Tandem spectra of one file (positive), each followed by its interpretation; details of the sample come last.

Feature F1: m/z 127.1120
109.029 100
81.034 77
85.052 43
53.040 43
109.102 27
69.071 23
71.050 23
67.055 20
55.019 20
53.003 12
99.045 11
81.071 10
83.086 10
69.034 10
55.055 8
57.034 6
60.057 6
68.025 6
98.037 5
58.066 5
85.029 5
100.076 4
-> Best ion formula, uncertain: C8H15O+. This spectrum alone may not be enough to confirm it. Energy setting: 27.5.

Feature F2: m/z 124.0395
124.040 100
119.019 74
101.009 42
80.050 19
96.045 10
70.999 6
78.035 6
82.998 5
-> Ion formula C6H6NO2+; adduct and structure open. Energy setting: 27.5.

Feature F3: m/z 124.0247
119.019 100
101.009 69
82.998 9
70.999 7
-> Probably not a sample metabolite as such: magnesium adduct ion, MgC4H6NO2+. Energy setting: 27.5.

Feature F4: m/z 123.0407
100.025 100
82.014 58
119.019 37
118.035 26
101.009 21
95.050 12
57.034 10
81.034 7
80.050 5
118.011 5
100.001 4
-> Probably not a sample metabolite as such: magnesium adduct ion, MgC4H7N2O+. Energy setting: 27.5.

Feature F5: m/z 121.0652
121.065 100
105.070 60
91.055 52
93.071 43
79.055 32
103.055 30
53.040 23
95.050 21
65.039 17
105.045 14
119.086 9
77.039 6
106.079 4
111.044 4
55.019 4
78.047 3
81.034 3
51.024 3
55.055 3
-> Ion formula C8H9O+; adduct and structure open. Energy setting: 27.5.
Peak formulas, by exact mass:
121.065: C8H9O+ (precursor)
103.055: C8H7+ (H2O lost)
95.050: C6H7O+ (C2H2 lost)
93.071: C7H9+ (CO lost)
91.055: C7H7+ (CH2O lost)
81.034: C5H5O+ (C3H4 lost)
79.055: C6H7+ (C2H2O lost)
77.039: C6H5+ (C2H4O lost)
65.039: C5H5+ (C3H4O lost)
55.055: C4H7+ (C4H2O lost)
55.019: C3H3O+ (C5H6 lost)
53.040: C4H5+ (C4H4O lost)
51.024: C4H3+ (C4H6O lost)

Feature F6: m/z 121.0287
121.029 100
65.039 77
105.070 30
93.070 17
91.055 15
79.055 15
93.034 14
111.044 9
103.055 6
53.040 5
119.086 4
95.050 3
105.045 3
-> Likely Salicylic acid, O=C(O)c1ccccc1O (C7H6O3, [M+H-H2O]+). Energy setting: 27.5.
Chance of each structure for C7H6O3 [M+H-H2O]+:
Salicylic acid, O=C(O)c1ccccc1O, p=0.77
4-Hydroxybenzoic acid, O=C(O)c1ccc(O)cc1, p=0.05
none of these, p=0.18
Peak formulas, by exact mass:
121.029: C7H5O2+ (precursor)
93.034: C6H5O+ (CO lost)
65.039: C5H5+ (C2O2 lost)

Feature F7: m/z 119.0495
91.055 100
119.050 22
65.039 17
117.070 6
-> Ion formula C8H7O+; adduct and structure open. Energy setting: 27.5.
Chance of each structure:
Phenylacetic acid, O=C(O)Cc1ccccc1 as [M+H-H2O]+, p=0.30
4-ethenylidenecyclohexa-2,5-dien-1-one, C=C=C1C=CC(=O)C=C1 as [M+H]+, p=0.04
none of these, p=0.66
Peak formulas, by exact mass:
119.050: C8H7O+ (precursor)
91.055: C7H7+ (CO lost)
65.039: C5H5+ (C3H2O lost)

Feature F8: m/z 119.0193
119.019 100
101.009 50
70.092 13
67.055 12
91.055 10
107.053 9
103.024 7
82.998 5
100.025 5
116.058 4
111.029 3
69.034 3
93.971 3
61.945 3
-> Probably not a sample metabolite as such: magnesium adduct ion, MgC2H7O4+. Energy setting: 27.5.

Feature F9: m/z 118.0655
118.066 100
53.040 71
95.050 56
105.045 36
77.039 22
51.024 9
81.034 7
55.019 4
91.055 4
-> Best ion formula, uncertain: C8H8N+. This spectrum alone may not be enough to confirm it. Energy setting: 27.5.
Peak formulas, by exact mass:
118.066: C8H8N+ (precursor)
91.055: C7H7+ (HCN lost)
77.039: C6H5+ (C2H3N lost)
53.040: C4H5+ (C4H3N lost)
51.024: C4H3+ (C4H5N lost)

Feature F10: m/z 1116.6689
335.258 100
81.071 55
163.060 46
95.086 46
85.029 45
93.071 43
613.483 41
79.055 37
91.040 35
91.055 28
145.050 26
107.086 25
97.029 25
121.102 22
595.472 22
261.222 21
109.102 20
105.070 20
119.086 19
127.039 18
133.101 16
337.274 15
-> Small ions: 163.060 C6H11O5+, 145.050 C6H9O4+, 133.101 C10H13+, 127.039 C6H7O3+, 121.102 C9H13+, 119.086 C9H11+, 109.102 C8H13+, 107.086 C8H11+, 105.070 C8H9+, 97.029 C5H5O2+, 95.086 C7H11+, 93.071 C7H9+, 91.055 C7H7+, 91.040 C3H7O3+, 85.029 C4H5O2+. Possible markers: 163.060 (hexose oxonium), 91.055 (benzyl or tropylium). Energy setting: 27.5.

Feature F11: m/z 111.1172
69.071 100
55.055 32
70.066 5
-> Mass differences fit C3H6 to 69.071, C4H8 to 55.055. Energy setting: 27.5.

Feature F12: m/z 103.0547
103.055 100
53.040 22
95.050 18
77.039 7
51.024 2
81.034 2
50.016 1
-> Best ion formula, uncertain: C8H7+. This spectrum alone may not be enough to confirm it. Energy setting: 27.5.
Peak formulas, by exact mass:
103.055: C8H7+ (precursor)
77.039: C6H5+ (C2H2 lost)
53.040: C4H5+ (C4H2 lost)
51.024: C4H3+ (C4H4 lost)

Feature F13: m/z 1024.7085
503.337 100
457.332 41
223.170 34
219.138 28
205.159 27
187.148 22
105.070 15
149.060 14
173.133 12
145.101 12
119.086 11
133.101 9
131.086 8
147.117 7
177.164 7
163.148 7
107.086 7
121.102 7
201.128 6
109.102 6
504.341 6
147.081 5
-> Small ions: 173.133 C13H17+, 163.148 C12H19+, 147.117 C11H15+, 145.101 C11H13+, 133.101 C10H13+, 131.086 C10H11+, 121.102 C9H13+, 119.086 C9H11+, 109.102 C8H13+, 107.086 C8H11+, 105.070 C8H9+. Energy setting: 27.5.

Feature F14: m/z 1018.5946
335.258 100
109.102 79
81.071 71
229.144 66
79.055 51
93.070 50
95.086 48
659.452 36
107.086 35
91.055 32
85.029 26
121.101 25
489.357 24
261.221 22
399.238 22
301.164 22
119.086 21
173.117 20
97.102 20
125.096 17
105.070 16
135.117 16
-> Best ion formula, uncertain: C51H88NO19+. Energy setting: 27.5.
Peak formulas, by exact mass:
659.452: C39H63O8+
489.357: C30H49O5+
399.238: C21H35O7+
335.258: C21H35O3+
301.164: C15H25O6+
261.221: C18H29O+
229.144: C12H21O4+
173.117: C9H17O3+
135.117: C10H15+
125.096: C8H13O+
121.101: C9H13+
119.086: C9H11+
109.102: C8H13+
107.086: C8H11+
105.070: C8H9+
97.102: C7H13+
95.086: C7H11+
93.070: C7H9+
91.055: C7H7+
85.029: C4H5O2+
81.071: C6H9+
79.055: C6H7+

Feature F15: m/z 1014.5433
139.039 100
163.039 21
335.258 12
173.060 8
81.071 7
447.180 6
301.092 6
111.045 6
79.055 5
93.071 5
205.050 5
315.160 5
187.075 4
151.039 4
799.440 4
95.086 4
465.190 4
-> Small ions: 139.039 C7H7O3+, 111.045 C6H7O2+, 81.071 C6H9+. Energy setting: 27.5.

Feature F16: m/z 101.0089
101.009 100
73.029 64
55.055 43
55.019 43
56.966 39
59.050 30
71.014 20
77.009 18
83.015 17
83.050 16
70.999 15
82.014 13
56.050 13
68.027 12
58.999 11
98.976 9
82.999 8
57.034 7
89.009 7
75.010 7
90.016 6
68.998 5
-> Mass differences fit H2O to 82.999, CH2O to 70.999, C2H2O to 58.999. Energy setting: 27.5.

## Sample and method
Species named by the depositors: Rosa multiflora
MS platform: Q Exactive
Dataset: Reference metabolome of Rosa multiflora, several tissues, redundant spectra removed
